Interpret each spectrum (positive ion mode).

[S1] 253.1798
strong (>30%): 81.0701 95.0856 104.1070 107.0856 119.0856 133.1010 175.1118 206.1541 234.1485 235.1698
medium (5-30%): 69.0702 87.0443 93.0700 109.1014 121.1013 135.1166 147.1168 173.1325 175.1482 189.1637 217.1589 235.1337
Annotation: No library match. No confident formula. Precursor loses H2O to 235.1698, 2 H2O to 217.1589, CH2O2 + H2O to 189.1637. Fragments with one fitting formula: 147.1168 C11H15+, 135.1166 C10H15+, 133.1010 C10H13+, 119.0856 C9H11+, 109.1014 C8H13+, 107.0856 C8H11+, 104.1070 C5H14NO+, 95.0856 C7H11+, 93.0700 C7H9+, 87.0443 C4H7O2+, 81.0701 C6H9+, 69.0702 C5H9+. Possible markers: 104.1070 (choline). Retention 2.6 min.

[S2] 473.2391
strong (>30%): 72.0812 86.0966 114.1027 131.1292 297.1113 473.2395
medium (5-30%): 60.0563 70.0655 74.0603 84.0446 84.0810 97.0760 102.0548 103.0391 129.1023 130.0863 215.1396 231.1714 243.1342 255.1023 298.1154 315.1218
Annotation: Likely formula C24H32N4O6 ([M+H]+, ion C24H33N4O6+). A better scan would help confirm this. Confidence 0.86. Retention 2.6 min.
Peaks:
70.0655 C4H8N+
72.0812 C4H10N+
74.0603 C3H8NO+
84.0446 C4H6NO+
84.0810 C5H10N+
86.0966 C5H12N+
97.0760 C5H9N2+
102.0548 C4H8NO2+
103.0391 C4H7O3+
114.1027 C5H12N3+
129.1023 C6H13N2O+
130.0863 C6H12NO2+
131.1292 C5H15N4+
215.1396 C10H19N2O3+
231.1714 C11H23N2O3+
243.1342 C11H19N2O4+
255.1023 C16H15O3+
473.2395 C24H33N4O6+ precursor

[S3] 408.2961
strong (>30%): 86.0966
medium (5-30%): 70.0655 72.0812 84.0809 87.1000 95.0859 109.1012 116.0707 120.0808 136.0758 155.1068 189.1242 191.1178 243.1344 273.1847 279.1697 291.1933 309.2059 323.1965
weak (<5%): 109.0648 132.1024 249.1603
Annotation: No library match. Candidate ion formulas, none certain: C20H42NO7+ (64% of fragment height). Fragments with one fitting formula: 120.0808 C8H10N+, 116.0707 C5H10NO2+, 109.1012 C8H13+, 95.0859 C7H11+, 86.0966 C5H12N+, 84.0809 C5H10N+, 72.0812 C4H10N+, 70.0655 C4H8N+. Possible markers: 120.0808 (phenylalanine immonium), 86.0966 (leucine or isoleucine immonium). Retention 2.6 min.

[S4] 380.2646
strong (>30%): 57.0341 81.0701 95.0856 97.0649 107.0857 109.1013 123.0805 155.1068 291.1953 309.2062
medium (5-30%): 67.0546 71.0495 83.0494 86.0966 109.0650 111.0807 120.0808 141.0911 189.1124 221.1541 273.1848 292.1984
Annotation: Tentative composition C18H38NO7+. Confidence 0.78. Retention 2.6 min.
Peaks:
57.0341 C3H5O+
67.0546 C5H7+
71.0495 C4H7O+
81.0701 C6H9+
83.0494 C5H7O+
95.0856 C7H11+
97.0649 C6H9O+
107.0857 C8H11+
109.0650 C7H9O+
109.1013 C8H13+
111.0807 C7H11O+
123.0805 C8H11O+
141.0911 C8H13O2+
155.1068 C9H15O2+
189.1124 C9H17O4+ (C9H21NO3 lost)
291.1953 C18H27O3+ (H11NO4 lost)
309.2062 C18H29O4+ (H9NO3 lost)

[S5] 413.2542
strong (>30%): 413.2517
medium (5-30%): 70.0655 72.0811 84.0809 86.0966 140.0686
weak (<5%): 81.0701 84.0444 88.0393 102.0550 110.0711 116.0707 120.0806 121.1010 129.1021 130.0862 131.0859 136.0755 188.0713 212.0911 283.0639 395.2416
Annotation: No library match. Candidate ion formulas, none certain: C23H33N4O3+ (91% of fragment height). Fragments with one fitting formula: 131.0859 C10H11+, 120.0806 C8H10N+, 116.0707 C5H10NO2+, 110.0711 C5H8N3+, 102.0550 C4H8NO2+, 88.0393 C3H6NO2+, 86.0966 C5H12N+, 84.0809 C5H10N+, 84.0444 C4H6NO+, 81.0701 C6H9+, 72.0811 C4H10N+, 70.0655 C4H8N+. Possible markers: 86.0966 (leucine or isoleucine immonium), 84.0809 (lysine or pipecolate immonium), 70.0655 (proline immonium). Retention 2.6 min.

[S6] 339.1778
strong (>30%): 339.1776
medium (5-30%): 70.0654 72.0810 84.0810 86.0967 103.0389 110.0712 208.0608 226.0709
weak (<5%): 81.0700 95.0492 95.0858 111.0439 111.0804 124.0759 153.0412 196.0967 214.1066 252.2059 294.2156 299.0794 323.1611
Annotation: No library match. Candidate ion formulas, none certain: C14H23N6O4+ (89% of fragment height). Fragments with one fitting formula: 110.0712 C5H8N3+, 103.0389 C4H7O3+, 95.0858 C7H11+, 86.0967 C5H12N+, 84.0810 C5H10N+, 81.0700 C6H9+, 72.0810 C4H10N+, 70.0654 C4H8N+. Possible markers: 110.0712 (histidine immonium), 86.0967 (leucine or isoleucine immonium), 84.0810 (lysine or pipecolate immonium). Retention 2.6 min.

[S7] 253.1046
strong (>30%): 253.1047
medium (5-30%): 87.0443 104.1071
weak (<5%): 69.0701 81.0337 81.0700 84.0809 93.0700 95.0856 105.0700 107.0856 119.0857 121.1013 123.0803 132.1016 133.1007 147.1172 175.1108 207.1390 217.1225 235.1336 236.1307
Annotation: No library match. No confident formula. Fragments with one fitting formula: 107.0856 C8H11+, 104.1071 C5H14NO+, 95.0856 C7H11+, 93.0700 C7H9+, 87.0443 C4H7O2+, 84.0809 C5H10N+, 81.0700 C6H9+, 69.0701 C5H9+. Possible markers: 104.1071 (choline), 84.0809 (lysine or pipecolate immonium). Retention 2.6 min.

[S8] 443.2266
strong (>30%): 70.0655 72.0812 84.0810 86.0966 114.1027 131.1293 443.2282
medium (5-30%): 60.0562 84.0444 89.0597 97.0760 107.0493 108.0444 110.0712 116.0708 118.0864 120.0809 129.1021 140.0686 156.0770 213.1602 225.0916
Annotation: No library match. No confident formula. Fragments with one fitting formula: 131.1293 C5H15N4+, 120.0809 C8H10N+, 118.0864 C5H12NO2+, 116.0708 C5H10NO2+, 110.0712 C5H8N3+, 97.0760 C5H9N2+, 89.0597 C4H9O2+, 86.0966 C5H12N+, 84.0810 C5H10N+, 84.0444 C4H6NO+, 72.0812 C4H10N+, 70.0655 C4H8N+. Possible markers: 86.0966 (leucine or isoleucine immonium), 84.0810 (lysine or pipecolate immonium), 70.0655 (proline immonium). Retention 2.6 min.

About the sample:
Organism: Mus musculus
Mass spectrometer: Q Exactive
Study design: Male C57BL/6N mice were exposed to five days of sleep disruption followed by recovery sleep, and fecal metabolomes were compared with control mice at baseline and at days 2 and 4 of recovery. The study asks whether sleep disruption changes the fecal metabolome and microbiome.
Method: C18 UHPLC, Q Exactive, positive mode
Strain: C57BL/6N
Material: feces
Data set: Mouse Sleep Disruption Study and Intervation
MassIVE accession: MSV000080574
